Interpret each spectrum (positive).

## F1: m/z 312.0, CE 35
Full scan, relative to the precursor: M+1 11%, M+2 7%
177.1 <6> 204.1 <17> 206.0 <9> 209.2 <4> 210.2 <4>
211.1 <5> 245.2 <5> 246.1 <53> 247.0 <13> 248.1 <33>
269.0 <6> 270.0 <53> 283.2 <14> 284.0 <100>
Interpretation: Likely inorganic or metal-containing ion. A better scan would help confirm this. Eluted at 4.0 min.

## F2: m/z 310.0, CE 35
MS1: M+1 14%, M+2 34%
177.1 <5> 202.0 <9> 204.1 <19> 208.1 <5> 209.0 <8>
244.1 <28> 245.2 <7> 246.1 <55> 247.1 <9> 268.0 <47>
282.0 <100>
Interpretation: Likely inorganic or metal-containing ion. A better scan would help confirm this. Eluted at 4.0 min.

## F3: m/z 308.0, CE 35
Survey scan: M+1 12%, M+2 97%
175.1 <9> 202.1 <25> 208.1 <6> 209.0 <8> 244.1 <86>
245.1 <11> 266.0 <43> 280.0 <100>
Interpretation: Likely inorganic or metal-containing ion. A better scan would help confirm this. Eluted at 4.6 min.

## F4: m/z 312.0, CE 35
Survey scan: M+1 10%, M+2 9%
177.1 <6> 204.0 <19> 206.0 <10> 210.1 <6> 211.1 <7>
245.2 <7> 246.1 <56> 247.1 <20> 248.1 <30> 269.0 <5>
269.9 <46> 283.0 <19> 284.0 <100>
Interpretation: Likely inorganic or metal-containing ion. A better scan would help confirm this. Eluted at 4.7 min.

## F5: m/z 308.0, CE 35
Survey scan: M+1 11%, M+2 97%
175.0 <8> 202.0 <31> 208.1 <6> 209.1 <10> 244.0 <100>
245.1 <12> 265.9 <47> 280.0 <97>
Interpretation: Likely inorganic or metal-containing ion. A better scan would help confirm this. Eluted at 5.2 min.

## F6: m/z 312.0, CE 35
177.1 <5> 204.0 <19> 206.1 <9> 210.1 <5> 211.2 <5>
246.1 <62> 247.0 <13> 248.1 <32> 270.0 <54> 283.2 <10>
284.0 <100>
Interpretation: Likely inorganic or metal-containing ion. A better scan would help confirm this. Eluted at 5.2 min.

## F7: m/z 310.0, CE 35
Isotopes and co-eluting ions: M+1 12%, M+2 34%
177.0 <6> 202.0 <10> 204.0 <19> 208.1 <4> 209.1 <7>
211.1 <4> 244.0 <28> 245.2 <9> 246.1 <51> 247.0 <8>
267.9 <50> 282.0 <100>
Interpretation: Likely inorganic or metal-containing ion. A better scan would help confirm this. Eluted at 5.8 min.

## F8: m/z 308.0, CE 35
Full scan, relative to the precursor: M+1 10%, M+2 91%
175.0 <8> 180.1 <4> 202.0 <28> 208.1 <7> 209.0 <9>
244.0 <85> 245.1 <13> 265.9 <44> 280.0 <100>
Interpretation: Probably not a sample metabolite as such: copper adduct ion, CuC4H16NO9Na+. Eluted at 5.8 min.

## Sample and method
Acquired on: LTQ-FT (Thermo Fisher Scientific)
This injection: blank or medium control
Study: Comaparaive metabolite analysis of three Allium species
